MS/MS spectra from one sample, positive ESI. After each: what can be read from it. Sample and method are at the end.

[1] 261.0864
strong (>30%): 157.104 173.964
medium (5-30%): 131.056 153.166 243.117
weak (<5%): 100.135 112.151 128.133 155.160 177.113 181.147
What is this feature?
Ion formula C8H18N2NaO4S+; adduct and structure open. A better scan would help confirm this. Observed at 1.8 min.

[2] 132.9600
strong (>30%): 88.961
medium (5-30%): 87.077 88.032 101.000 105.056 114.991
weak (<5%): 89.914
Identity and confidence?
Reads as inorganic or metal-containing ion. A better scan would help confirm this. Confidence 0.78. Observed at 1.4 min.

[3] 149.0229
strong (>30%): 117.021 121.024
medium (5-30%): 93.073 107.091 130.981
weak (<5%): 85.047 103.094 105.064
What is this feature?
Best ion formula, uncertain: C8H5O3+. A better scan would help confirm this. Some main peaks are unassigned, so the spectrum may be mixed. Observed at 1.4 min.

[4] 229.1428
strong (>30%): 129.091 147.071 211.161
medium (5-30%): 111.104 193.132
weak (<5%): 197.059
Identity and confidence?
Best ion formula, uncertain: C12H21O4+. A better scan would help confirm this. Some main peaks are unassigned, so the spectrum may be mixed. Observed at 1.4 min.

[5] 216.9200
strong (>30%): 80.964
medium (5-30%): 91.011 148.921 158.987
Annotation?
Reads as inorganic or metal-containing ion. Confidence 0.65. Observed at 1.7 min.

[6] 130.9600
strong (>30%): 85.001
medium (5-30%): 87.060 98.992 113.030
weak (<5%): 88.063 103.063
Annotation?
Reads as inorganic or metal-containing ion. A better scan would help confirm this. Confidence 0.78. Observed at 1.5 min.

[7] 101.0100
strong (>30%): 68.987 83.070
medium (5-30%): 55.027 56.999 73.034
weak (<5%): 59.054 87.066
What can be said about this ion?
Reads as inorganic or metal-containing ion. A better scan would help confirm this. Confidence 0.78. Observed at 1.5 min.

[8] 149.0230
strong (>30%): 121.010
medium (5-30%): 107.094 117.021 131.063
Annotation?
Best ion formula, uncertain: C8H5O3+. A better scan would help confirm this. Some main peaks are unassigned, so the spectrum may be mixed. Observed at 0.8 min.

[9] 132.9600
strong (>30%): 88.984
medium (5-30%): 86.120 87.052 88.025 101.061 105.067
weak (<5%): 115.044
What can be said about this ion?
Reads as inorganic or metal-containing ion. Confidence 0.80. Observed at 0.3 min.

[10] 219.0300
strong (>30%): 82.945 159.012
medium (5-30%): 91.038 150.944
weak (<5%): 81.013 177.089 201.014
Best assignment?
Reads as inorganic or metal-containing ion. Confidence 0.80. Observed at 1.8 min.

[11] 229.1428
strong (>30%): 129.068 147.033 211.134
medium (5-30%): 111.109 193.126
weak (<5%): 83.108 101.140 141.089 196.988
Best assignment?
Best ion formula, uncertain: C12H21O4+. A better scan would help confirm this. Confidence 0.73. Observed at 1.0 min.
Fragment ions: 211.134: C12H19O3+

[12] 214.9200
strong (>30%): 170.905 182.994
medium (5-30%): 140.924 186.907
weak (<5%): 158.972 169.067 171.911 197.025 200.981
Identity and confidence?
Reads as inorganic or metal-containing ion. Confidence 0.80. Observed at 1.6 min.

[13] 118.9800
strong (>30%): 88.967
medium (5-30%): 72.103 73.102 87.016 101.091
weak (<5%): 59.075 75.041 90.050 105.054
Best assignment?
Reads as inorganic or metal-containing ion. A better scan would help confirm this. Confidence 0.78. Observed at 0.2 min.

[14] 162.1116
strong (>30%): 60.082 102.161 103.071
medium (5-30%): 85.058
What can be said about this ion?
Best ion formula, uncertain: C7H16NO3+. A better scan would help confirm this. Some main peaks are unassigned, so the spectrum may be mixed. Observed at 1.9 min.

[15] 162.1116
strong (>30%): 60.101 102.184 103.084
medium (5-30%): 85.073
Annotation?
Best ion formula, uncertain: C7H16NO3+. A better scan would help confirm this. Some main peaks are unassigned, so the spectrum may be mixed. Observed at 1.9 min.

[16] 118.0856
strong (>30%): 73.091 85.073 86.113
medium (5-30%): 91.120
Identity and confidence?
Best ion formula, uncertain: C5H12NO2+. A better scan would help confirm this. Some main peaks are unassigned, so the spectrum may be mixed. Observed at 1.9 min.

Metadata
Organism or sample type: Homo sapiens
Instrument: LTQ Orbitrap Velos (Thermo Scientific)
Study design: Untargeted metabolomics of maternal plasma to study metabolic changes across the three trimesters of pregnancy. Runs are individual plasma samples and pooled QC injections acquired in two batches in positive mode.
Sample: material: maternal plasma
Dataset: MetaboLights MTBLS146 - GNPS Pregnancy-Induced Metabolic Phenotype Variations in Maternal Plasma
